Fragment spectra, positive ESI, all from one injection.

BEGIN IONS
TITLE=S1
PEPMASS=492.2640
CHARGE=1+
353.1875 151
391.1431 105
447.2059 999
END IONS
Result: Formula candidates: C23H44NO6P2+ (score 0.19, explains 100%); C32H34N3O2+ (score 0.10, explains 95%). Neutral losses: C2H7N to 447.2059. Observed at 9.9 min.

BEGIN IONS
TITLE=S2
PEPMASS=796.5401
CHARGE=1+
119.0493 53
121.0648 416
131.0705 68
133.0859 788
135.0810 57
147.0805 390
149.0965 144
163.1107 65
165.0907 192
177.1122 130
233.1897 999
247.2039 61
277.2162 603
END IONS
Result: C40H78NO14+; most likely C40H74O14 as [M+NH4]+. No structure assigned. Observed at 11.8 min.
Peak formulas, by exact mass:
- m/z 277.2162 C18H29O2+
- m/z 233.1897 C16H25O+
- m/z 177.1122 C8H17O4+
- m/z 165.0907 C10H13O2+
- m/z 149.0965 C10H13O+
- m/z 147.0805 C10H11O+
- m/z 135.0810 C9H11O+
- m/z 133.0859 C6H13O3+
- m/z 131.0705 C6H11O3+
- m/z 121.0648 C8H9O+
- m/z 119.0493 C8H7O+
Possible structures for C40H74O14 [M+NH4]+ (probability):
- Triton X-100.13, CC(C)(C)CC(C)(C)c1ccc(OCCOCCOCCOCCOCCOCCOCCOCCOCCOCCOCCOCCOCCO)cc1: 0.46
- CCCCCCCCc1ccc(OCCOCCOCCOCCOCCOCCOCCOCCOCCOCCOCCOCCOCCO)cc1: 0.13
- none of these: 0.41

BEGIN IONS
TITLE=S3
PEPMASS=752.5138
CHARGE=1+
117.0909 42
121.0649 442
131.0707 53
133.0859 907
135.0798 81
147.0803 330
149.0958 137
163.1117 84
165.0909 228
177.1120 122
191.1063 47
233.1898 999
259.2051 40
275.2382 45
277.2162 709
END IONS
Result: Tentatively CC(C)(C)CC(C)(C)c1ccc(OCCOCCOCCOCCOCCOCCOCCOCCOCCOCCOCCOCCO)cc1 or a related isomer (C38H70O13, [M+NH4]+). Observed at 11.9 min.
Peak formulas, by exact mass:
- m/z 277.2162 C18H29O2+
- m/z 275.2382 C19H31O+
- m/z 259.2051 C18H27O+
- m/z 233.1898 C16H25O+
- m/z 191.1063 C12H15O2+
- m/z 177.1120 C8H17O4+
- m/z 165.0909 C10H13O2+
- m/z 163.1117 C11H15O+
- m/z 149.0958 C10H13O+
- m/z 147.0803 C10H11O+
- m/z 135.0798 C9H11O+
- m/z 133.0859 C6H13O3+
- m/z 131.0707 C6H11O3+
- m/z 121.0649 C8H9O+
- m/z 117.0909 C6H13O2+
Possible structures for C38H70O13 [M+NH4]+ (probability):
- CC(C)(C)CC(C)(C)c1ccc(OCCOCCOCCOCCOCCOCCOCCOCCOCCOCCOCCOCCO)cc1: 0.24
- CCCCCCCCc1ccc(OCCOCCOCCOCCOCCOCCOCCOCCOCCOCCOCCOCCO)cc1: 0.17
- none of these: 0.59

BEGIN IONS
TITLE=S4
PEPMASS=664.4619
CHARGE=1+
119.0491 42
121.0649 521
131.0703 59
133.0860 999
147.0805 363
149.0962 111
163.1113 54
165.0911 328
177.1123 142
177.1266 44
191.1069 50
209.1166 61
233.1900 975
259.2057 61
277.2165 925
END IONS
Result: Tentatively Oxtoxynol-10, CC(C)(C)CC(C)(C)c1ccc(OCCOCCOCCOCCOCCOCCOCCOCCOCCOCCO)cc1 or a related isomer (C34H62O11, [M+NH4]+). Observed at 12.1 min.
Peak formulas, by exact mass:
- m/z 277.2165 C18H29O2+
- m/z 259.2057 C18H27O+
- m/z 233.1900 C16H25O+
- m/z 209.1166 C12H17O3+
- m/z 191.1069 C12H15O2+
- m/z 177.1266 C12H17O+
- m/z 177.1123 C8H17O4+
- m/z 165.0911 C10H13O2+
- m/z 163.1113 C11H15O+
- m/z 149.0962 C10H13O+
- m/z 147.0805 C10H11O+
- m/z 133.0860 C6H13O3+
- m/z 131.0703 C6H11O3+
- m/z 121.0649 C8H9O+
- m/z 119.0491 C8H7O+
Possible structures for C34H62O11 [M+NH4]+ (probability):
- Oxtoxynol-10, CC(C)(C)CC(C)(C)c1ccc(OCCOCCOCCOCCOCCOCCOCCOCCOCCOCCO)cc1: 0.29
- CCCCCCCCc1ccc(OCCOCCOCCOCCOCCOCCOCCOCCOCCOCCO)cc1: 0.09
- CCCCCC(C)(C)c1ccc(OCCOCCOCCOCCOCCOCCOCCOCCOCCOCCO)cc1: 0.03
- none of these: 0.59

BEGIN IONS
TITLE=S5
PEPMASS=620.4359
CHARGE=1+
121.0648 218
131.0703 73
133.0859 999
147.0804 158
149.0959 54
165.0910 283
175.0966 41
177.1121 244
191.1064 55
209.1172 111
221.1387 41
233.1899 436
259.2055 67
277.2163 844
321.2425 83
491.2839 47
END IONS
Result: Tentatively CCCCCCCCc1ccc(OCCOCCOCCOCCOCCOCCOCCOCCOCCO)cc1 or a related isomer (C32H58O10, [M+NH4]+). Likely class: Benzene and substituted derivatives. Observed at 12.2 min.
Peak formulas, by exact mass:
- m/z 491.2839 C24H43O10+
- m/z 321.2425 C20H33O3+
- m/z 277.2163 C18H29O2+
- m/z 259.2055 C18H27O+
- m/z 233.1899 C16H25O+
- m/z 221.1387 C10H21O5+
- m/z 209.1172 C12H17O3+
- m/z 191.1064 C12H15O2+
- m/z 177.1121 C8H17O4+
- m/z 175.0966 C8H15O4+
- m/z 165.0910 C10H13O2+
- m/z 149.0959 C10H13O+
- m/z 147.0804 C10H11O+
- m/z 133.0859 C6H13O3+
- m/z 131.0703 C6H11O3+
- m/z 121.0648 C8H9O+
Possible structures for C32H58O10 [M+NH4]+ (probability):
- Igepal CA, CC(C)(C)CC(C)(C)c1ccc(OCCOCCOCCOCCOCCOCCOCCOCCOCCO)cc1: 0.30
- CCCCCCCCc1ccc(OCCOCCOCCOCCOCCOCCOCCOCCOCCO)cc1: 0.14
- none of these: 0.56

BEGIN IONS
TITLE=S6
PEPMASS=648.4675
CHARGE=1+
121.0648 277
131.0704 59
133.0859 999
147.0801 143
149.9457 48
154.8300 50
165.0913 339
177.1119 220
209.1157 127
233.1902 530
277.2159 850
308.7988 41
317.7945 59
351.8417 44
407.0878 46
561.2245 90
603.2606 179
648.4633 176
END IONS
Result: Formula candidates: C34H66NO10+ (score 0.78, explains 67%). If C34H66NO10+: fragment formulas: 277.2159 C18H29O2+, 233.1902 C16H25O+, 165.0913 C10H13O2+, 147.0801 C10H11O+, 131.0704 C6H11O3+, 121.0648 C8H9O+. Observed at 12.4 min.

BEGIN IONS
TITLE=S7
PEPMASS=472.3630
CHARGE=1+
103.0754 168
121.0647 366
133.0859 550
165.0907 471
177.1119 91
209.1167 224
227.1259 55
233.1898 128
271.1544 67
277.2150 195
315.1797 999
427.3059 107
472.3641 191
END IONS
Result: C26H50NO6+; most likely C26H46O6 as [M+NH4]+. No structure assigned. Observed at 13.4 min.
Peak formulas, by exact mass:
- m/z 472.3641 C26H50NO6+ (precursor)
- m/z 427.3059 C24H43O6+ (C2H7N lost)
- m/z 315.1797 C16H27O6+
- m/z 271.1544 C14H23O5+
- m/z 233.1898 C16H25O+
- m/z 209.1167 C12H17O3+
- m/z 165.0907 C10H13O2+
- m/z 121.0647 C8H9O+
- m/z 103.0754 C5H11O2+
Possible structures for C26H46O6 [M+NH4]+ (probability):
- CCOCCOCCOCCOCCOCCOc1ccc(C(C)(C)CC(C)(C)C)cc1: 0.12
- CCCCCCCC(C)(C)c1ccc(OCCOCCOCCOCCOCCO)cc1 (in silico): 0.03
- none of these: 0.85

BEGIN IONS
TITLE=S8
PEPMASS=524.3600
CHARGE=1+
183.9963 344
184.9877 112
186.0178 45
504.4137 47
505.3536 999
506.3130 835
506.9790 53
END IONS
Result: Tentative composition C26H53NO7P+. What was isolated is the M+2 isotope of that ion. Observed at 18.9 min.

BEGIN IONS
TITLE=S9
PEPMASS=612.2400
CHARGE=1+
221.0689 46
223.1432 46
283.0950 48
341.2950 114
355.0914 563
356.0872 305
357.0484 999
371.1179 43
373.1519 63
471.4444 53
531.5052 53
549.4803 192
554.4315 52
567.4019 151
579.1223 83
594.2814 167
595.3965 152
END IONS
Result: Reads as siloxane background ion. This scan alone may not settle the call. Observed at 24.3 min.

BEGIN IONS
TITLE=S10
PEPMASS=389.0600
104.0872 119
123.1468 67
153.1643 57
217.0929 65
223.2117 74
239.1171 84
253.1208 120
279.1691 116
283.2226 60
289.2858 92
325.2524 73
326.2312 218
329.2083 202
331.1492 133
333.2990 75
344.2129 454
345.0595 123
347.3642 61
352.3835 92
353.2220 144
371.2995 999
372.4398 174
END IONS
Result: Fragments with one fitting formula: 153.1643 C11H21+. Observed at 25.0 min.

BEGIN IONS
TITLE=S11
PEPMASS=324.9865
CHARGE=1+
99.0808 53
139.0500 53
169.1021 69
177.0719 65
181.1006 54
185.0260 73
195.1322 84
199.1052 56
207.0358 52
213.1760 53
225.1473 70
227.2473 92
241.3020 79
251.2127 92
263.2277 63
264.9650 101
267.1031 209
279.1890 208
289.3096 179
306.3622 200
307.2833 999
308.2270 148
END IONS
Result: Neutral losses: C2H4O2 to 264.9650. Fragments with one fitting formula: 99.0808 C6H11O+. Observed at 28.6 min.

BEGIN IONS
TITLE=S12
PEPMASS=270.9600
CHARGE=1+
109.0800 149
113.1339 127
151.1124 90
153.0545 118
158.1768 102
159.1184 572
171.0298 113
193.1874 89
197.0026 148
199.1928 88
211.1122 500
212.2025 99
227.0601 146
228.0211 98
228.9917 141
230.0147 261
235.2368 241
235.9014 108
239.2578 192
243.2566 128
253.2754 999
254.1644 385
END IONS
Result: Unassigned. Observed at 28.9 min.

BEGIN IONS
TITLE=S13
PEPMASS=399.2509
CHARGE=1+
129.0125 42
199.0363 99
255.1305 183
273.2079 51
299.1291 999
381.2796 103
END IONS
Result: The ion is C18H40O7P+. This scan alone may not settle the call. Much of the strong signal is not assigned to this ion. Observed at 29.7 min.

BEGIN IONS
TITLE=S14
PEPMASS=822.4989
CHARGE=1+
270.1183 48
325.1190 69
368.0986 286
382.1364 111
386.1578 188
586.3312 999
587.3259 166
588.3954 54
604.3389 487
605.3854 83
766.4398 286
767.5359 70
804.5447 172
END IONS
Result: C48H69N3NaO7+; most likely C48H69N3O7 as [M+Na]+. No structure assigned. This scan alone may not settle the call. Observed at 38.7 min.
Peak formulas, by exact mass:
- m/z 766.4398 C44H61N3NaO7+ (C4H8 lost)
- m/z 605.3854 C38H53O6+
- m/z 587.3259 C37H44N2NaO3+
- m/z 586.3312 C38H45NNaO3+
- m/z 386.1578 C19H25NNaO6+
- m/z 382.1364 C18H21N3NaO5+
Possible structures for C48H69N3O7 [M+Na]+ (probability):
- CC(C)(C)c1cc(Cn2c(=O)n(Cc3cc(C(C)(C)C)c(O)c(C(C)(C)C)c3)c(=O)n(Cc3cc(C(C)(C)C)c(O)c(C(C)(C)CO)c3)c2=O)cc(C(C)(C)C)c1O (in silico): 0.05
- CC(C)(C)c1cc(Cn2c(=O)n(Cc3cc(C(C)(C)C)c(O)c(C(C)(C)C)c3)c(=O)n(C(O)c3cc(C(C)(C)C)c(O)c(C(C)(C)C)c3)c2=O)cc(C(C)(C)C)c1O (in silico): 0.03
- CC(C)(C)c1cc(Cn2c(=O)n(Cc3cc(C(C)(C)C)c(O)c(C(C)(C)C)c3)c(=O)n(Cc3cc(C(C)(C)C)c(O)c(C(C)(C)C)c3O)c2=O)cc(C(C)(C)C)c1O (in silico): 0.03
- none of these: 0.89

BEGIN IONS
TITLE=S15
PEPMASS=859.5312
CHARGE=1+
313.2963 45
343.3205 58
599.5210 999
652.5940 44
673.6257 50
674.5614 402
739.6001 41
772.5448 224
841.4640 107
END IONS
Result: Tentative composition C50H76NaO10+. Observed at 39.7 min.
Peak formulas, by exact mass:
- m/z 599.5210 C43H67O+
- m/z 343.3205 C21H43O3+
Possible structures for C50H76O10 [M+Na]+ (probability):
- CCC(C)(C)C(=O)OC1CC(C)C=C2C=CC(C)C(CCC(O)CC(O)CC(=O)OC3CC(=O)OC(CCC4C(C)C=CC5=CC(C)CC(OC(=O)C(C)(C)CC)C54)C3)C21: 0.15
- none of these: 0.85

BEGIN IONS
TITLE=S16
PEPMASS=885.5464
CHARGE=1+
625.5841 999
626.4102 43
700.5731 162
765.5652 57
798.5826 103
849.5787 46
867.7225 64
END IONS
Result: C47H82O13P+; most likely C47H81O13P as [M+H]+. No structure assigned. Likely class: Glycerophospholipids. This scan alone may not settle the call. Observed at 41.2 min.

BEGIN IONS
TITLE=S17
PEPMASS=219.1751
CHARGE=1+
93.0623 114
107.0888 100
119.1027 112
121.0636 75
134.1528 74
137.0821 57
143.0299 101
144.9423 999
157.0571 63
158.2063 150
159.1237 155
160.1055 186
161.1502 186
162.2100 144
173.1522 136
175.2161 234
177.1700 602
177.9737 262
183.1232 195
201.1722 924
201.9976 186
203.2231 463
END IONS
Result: No annotation. Observed at 41.3 min.

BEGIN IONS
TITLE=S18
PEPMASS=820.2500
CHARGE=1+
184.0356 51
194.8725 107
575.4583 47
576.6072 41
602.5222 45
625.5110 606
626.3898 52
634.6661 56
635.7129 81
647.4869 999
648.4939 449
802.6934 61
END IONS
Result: Tentative composition C34H46NO22+. Much of the strong signal is not assigned to this ion. Observed at 42.4 min.

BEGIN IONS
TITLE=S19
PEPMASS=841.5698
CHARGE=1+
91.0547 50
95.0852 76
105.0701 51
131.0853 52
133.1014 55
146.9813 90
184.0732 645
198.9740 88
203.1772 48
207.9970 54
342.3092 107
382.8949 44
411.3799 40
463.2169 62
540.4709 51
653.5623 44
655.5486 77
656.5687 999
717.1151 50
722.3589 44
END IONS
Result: Fragments with one fitting formula: 133.1014 C10H13+, 131.0853 C10H11+, 105.0701 C8H9+, 95.0852 C7H11+, 91.0547 C7H7+. Observed at 44.2 min.

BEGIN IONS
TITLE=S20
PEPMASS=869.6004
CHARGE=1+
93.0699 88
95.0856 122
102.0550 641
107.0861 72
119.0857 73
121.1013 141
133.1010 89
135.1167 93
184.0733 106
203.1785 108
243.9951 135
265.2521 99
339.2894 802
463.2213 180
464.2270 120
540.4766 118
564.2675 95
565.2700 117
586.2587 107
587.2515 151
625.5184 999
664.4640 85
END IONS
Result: Fragments with one fitting formula: 135.1167 C10H15+, 133.1010 C10H13+, 121.1013 C9H13+, 119.0857 C9H11+, 107.0861 C8H11+, 102.0550 C4H8NO2+, 95.0856 C7H11+, 93.0699 C7H9+. Observed at 44.3 min.

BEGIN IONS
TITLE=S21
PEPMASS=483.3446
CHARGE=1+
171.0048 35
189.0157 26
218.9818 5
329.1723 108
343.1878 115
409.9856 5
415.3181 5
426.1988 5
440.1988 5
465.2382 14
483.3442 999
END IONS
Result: Tentatively 2-O-(8-methylnonyl) 1-O-undecyl benzene-1,2-dicarboxylate, CCCCCCCCCCCOC(=O)c1ccccc1C(=O)OCCCCCCCC(C)C or a related isomer (C29H48O4, [M+Na]+). Observed at 44.8 min.
Peak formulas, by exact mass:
- m/z 483.3442 C29H48NaO4+ (precursor)
- m/z 415.3181 C25H44NaO3+ (C4H4O lost)
- m/z 343.1878 C19H28NaO4+
- m/z 329.1723 C18H26NaO4+
- m/z 189.0157 C8H6NaO4+
Possible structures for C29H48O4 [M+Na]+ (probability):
- 1-O-decyl 2-O-undecyl benzene-1,2-dicarboxylate, CCCCCCCCCCCOC(=O)c1ccccc1C(=O)OCCCCCCCCCC: 0.27
- 1-O-decyl 2-O-(9-methyldecyl) benzene-1,2-dicarboxylate, CCCCCCCCCCOC(=O)c1ccccc1C(=O)OCCCCCCCCC(C)C: 0.10
- CC(C)CCCCCCCCOC(=O)c1ccccc1C(=O)OCCCCCCCC(C)C: 0.07
- 2-O-(8-methylnonyl) 1-O-undecyl benzene-1,2-dicarboxylate, CCCCCCCCCCCOC(=O)c1ccccc1C(=O)OCCCCCCCC(C)C: 0.05
- none of these: 0.51

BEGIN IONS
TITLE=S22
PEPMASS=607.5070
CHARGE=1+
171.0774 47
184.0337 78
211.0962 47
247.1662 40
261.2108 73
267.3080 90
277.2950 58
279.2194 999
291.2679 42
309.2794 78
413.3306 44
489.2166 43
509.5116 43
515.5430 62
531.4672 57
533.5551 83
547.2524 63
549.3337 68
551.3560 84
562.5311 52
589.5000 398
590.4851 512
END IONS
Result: Tentative composition C41H67O3+. This ion alone may not settle the call. Observed at 45.1 min.

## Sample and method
Organism: Mus musculus
Acquired on: LTQ Orbitrap Velos
Study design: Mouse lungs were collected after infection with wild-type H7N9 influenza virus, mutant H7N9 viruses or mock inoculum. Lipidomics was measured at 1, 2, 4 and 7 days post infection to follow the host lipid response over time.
Run details: time: 1 days; material: lung; method: lipidomics LC-MS/MS positive mode, LTQ Orbitrap Velos
Project: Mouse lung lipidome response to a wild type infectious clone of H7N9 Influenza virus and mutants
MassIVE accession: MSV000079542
